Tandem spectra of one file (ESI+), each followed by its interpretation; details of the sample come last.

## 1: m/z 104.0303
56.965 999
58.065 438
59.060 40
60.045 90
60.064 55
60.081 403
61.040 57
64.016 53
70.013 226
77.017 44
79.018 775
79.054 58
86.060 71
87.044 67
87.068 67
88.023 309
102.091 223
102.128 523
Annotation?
Unknown. The spectrum may be mixed. Elutes at 9.5 min. Collision energy 40.

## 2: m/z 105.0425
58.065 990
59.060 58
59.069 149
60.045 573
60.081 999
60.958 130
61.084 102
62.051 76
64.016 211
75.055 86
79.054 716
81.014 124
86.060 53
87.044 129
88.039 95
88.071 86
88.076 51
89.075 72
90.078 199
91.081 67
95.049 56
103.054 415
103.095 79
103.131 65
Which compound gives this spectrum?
Best ion formula, uncertain: C4H6N2Na+. Another ion of the same compound would help confirm this. Elutes at 9.6 min. Collision energy 40.

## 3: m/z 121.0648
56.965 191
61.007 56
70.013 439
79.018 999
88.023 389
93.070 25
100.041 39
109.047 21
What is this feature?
The ion is C8H9O+. Much of the strong signal is not assigned to this ion. Elutes at 9.6 min. Collision energy 40.

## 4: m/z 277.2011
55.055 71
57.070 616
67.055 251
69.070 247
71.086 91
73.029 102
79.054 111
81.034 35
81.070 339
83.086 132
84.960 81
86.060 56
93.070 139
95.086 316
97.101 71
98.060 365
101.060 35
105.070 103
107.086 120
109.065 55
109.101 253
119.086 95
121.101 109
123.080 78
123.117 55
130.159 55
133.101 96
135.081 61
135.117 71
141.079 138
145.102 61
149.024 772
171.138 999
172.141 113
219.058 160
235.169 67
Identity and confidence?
Best ion formula, uncertain: C14H29O5+. Elutes at 9.5 min. Collision energy 40.
Annotated peaks: m/z 171.138 C10H19O2+ (C4H10O3 lost) | m/z 145.102 C11H13+ (C3H16O5 lost) | m/z 135.117 C10H15+ (C4H14O5 lost) | m/z 135.081 C9H11O+ (C5H18O4 lost) | m/z 133.101 C10H13+ (C4H16O5 lost) | m/z 123.117 C9H15+ (C5H14O5 lost) | m/z 123.080 C8H11O+ (C6H18O4 lost) | m/z 121.101 C9H13+ (C5H16O5 lost) | m/z 119.086 C9H11+ (C5H18O5 lost) | m/z 109.101 C8H13+ (C6H16O5 lost) | m/z 109.065 C7H9O+ (C7H20O4 lost) | m/z 107.086 C8H11+ (C6H18O5 lost) | m/z 105.070 C8H9+ (C6H20O5 lost) | m/z 97.101 C7H13+ (C7H16O5 lost) | m/z 95.086 C7H11+ (C7H18O5 lost) | m/z 93.070 C7H9+ (C7H20O5 lost) | m/z 83.086 C6H11+ (C8H18O5 lost) | m/z 81.070 C6H9+ (C8H20O5 lost) | m/z 79.054 C6H7+ (C8H22O5 lost) | m/z 73.029 C3H5O2+ | m/z 71.086 C5H11+ | m/z 69.070 C5H9+ | m/z 67.055 C5H7+ | m/z 57.070 C4H9+ | m/z 55.055 C4H7+

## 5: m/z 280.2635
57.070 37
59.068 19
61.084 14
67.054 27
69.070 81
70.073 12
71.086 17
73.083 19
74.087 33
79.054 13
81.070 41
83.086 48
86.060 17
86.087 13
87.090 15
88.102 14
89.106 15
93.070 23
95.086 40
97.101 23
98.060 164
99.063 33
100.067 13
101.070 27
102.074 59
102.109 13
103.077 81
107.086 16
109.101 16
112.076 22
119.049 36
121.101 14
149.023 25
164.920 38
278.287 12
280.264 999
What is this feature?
By mass alone: 121.101 C9H13+, 112.076 C6H10NO+, 109.101 C8H13+, 107.086 C8H11+, 98.060 C5H8NO+, 97.101 C7H13+, 95.086 C7H11+, 93.070 C7H9+, 86.060 C4H8NO+, 83.086 C6H11+, 81.070 C6H9+, 79.054 C6H7+, 71.086 C5H11+, 69.070 C5H9+, 67.054 C5H7+, 57.070 C4H9+. Elutes at 9.6 min. Collision energy 40.

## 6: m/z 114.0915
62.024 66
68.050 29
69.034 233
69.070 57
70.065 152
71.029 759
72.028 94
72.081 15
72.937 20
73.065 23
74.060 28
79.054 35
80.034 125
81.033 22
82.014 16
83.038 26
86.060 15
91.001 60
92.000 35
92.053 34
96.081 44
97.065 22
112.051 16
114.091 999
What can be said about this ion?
Likely formula C6H11NO ([M+H]+, ion C6H12NO+). Elutes at 9.6 min. Collision energy 40.

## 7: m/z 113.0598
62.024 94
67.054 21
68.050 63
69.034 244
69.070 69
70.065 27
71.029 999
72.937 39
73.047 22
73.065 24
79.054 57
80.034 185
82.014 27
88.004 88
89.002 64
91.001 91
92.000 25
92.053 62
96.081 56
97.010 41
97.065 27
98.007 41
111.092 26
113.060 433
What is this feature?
The ion is C6H9O2+. May be an in-source fragment. Much of the strong signal is not assigned to this ion. The spectrum may be mixed. Elutes at 9.5 min. Collision energy 40.

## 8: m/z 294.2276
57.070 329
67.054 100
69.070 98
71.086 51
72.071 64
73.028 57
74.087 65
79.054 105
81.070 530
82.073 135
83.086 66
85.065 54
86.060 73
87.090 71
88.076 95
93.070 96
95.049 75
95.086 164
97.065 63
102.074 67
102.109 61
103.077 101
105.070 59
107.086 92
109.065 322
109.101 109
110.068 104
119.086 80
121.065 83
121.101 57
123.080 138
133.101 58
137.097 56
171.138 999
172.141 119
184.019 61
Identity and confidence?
Best ion formula, uncertain: C14H32NO5+. Another ion of the same compound would help confirm this. Elutes at 9.5 min. Collision energy 40.
Annotated peaks: m/z 137.097 C9H13O+ (C5H19NO4 lost) | m/z 133.101 C10H13+ (C4H19NO5 lost) | m/z 123.080 C8H11O+ (C6H21NO4 lost) | m/z 121.101 C9H13+ (C5H19NO5 lost) | m/z 121.065 C8H9O+ (C6H23NO4 lost) | m/z 119.086 C9H11+ (C5H21NO5 lost) | m/z 109.101 C8H13+ (C6H19NO5 lost) | m/z 109.065 C7H9O+ (C7H23NO4 lost) | m/z 107.086 C8H11+ (C6H21NO5 lost) | m/z 105.070 C8H9+ (C6H23NO5 lost) | m/z 97.065 C6H9O+ (C8H23NO4 lost) | m/z 95.086 C7H11+ (C7H21NO5 lost) | m/z 95.049 C6H7O+ (C8H25NO4 lost) | m/z 93.070 C7H9+ | m/z 85.065 C5H9O+ | m/z 83.086 C6H11+ | m/z 81.070 C6H9+ | m/z 79.054 C6H7+ | m/z 73.028 C3H5O2+ | m/z 71.086 C5H11+ | m/z 69.070 C5H9+ | m/z 67.054 C5H7+ | m/z 57.070 C4H9+

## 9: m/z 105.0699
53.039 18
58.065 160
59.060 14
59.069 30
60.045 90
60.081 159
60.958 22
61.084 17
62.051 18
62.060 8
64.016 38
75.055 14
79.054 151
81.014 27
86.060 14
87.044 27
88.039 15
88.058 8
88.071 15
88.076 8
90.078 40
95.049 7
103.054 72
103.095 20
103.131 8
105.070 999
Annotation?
The ion is C8H9+. May be an in-source fragment. Elutes at 9.6 min. Collision energy 40.

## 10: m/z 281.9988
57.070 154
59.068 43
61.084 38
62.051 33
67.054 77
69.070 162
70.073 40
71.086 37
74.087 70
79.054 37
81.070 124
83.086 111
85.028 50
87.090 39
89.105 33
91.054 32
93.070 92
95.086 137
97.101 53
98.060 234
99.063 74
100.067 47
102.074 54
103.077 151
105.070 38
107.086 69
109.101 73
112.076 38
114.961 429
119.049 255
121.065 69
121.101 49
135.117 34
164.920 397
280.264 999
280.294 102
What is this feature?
By mass alone: 81.070 C6H9+, 69.070 C5H9+, 67.054 C5H7+, 57.070 C4H9+. Elutes at 9.6 min. Collision energy 40.

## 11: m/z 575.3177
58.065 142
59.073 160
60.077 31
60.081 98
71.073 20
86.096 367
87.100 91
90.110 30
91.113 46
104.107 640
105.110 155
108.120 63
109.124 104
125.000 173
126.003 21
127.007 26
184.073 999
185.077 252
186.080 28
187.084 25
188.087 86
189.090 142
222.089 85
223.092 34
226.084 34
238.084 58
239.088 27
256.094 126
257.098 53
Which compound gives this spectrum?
By mass alone: 104.107 C5H14NO+, 86.096 C5H12N+, 60.081 C3H10N+, 58.065 C3H8N+. Elutes at 9.5 min. Collision energy 40.

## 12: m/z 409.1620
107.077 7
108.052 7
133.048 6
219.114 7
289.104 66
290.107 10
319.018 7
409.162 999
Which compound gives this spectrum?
Best ion formula, uncertain: C22H26NaO6+. Elutes at 9.6 min. Collision energy 40.
Annotated peaks: m/z 409.162 precursor | m/z 289.104 C14H18NaO5+ (C8H8O lost)

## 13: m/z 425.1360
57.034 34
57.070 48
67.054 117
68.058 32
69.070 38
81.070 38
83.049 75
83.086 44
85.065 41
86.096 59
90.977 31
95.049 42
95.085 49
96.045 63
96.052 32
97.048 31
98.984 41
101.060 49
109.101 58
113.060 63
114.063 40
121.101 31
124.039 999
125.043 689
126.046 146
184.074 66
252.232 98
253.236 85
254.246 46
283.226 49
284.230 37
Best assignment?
The ion is C22H26KO6+. Another ion of the same compound would help confirm this. Much of the strong signal is not assigned to this ion. Elutes at 9.6 min. Collision energy 40.

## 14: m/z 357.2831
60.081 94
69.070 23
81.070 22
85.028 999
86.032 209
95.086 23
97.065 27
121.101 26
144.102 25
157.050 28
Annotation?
The ion is C20H38NO4+. The selected precursor is its M+1 isotope peak. Elutes at 9.6 min. Collision energy 40.

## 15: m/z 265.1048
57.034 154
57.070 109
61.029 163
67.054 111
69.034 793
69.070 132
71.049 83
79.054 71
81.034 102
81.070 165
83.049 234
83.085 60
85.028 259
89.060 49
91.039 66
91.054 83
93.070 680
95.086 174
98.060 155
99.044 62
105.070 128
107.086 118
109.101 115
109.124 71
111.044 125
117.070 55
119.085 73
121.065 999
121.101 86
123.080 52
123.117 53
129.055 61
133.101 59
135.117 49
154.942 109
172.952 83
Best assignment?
By mass alone: 133.101 C10H13+, 129.055 C6H9O3+, 123.117 C9H15+, 123.080 C8H11O+, 121.101 C9H13+, 121.065 C8H9O+, 119.085 C9H11+, 111.044 C6H7O2+, 109.101 C8H13+, 107.086 C8H11+, 105.070 C8H9+, 99.044 C5H7O2+, 98.060 C5H8NO+, 95.086 C7H11+, 93.070 C7H9+, 91.054 C7H7+, 91.039 C3H7O3+, 85.028 C4H5O2+, 83.085 C6H11+, 83.049 C5H7O+, 81.070 C6H9+, 81.034 C5H5O+, 79.054 C6H7+, 71.049 C4H7O+, 69.070 C5H9+, 69.034 C4H5O+, 67.054 C5H7+, 61.029 C2H5O2+, 57.070 C4H9+, 57.034 C3H5O+. Elutes at 9.6 min. Collision energy 40.

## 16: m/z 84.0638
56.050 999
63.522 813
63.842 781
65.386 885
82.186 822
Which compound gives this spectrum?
The ion is C4H7N2+. The selected precursor is its M+1 isotope peak. The spectrum may be mixed. Elutes at 9.6 min. Collision energy 40.

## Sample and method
Species: Caenorhabditis elegans
Sample: extract: Unfractionated; method: positive mode; treatment: heat shock
Data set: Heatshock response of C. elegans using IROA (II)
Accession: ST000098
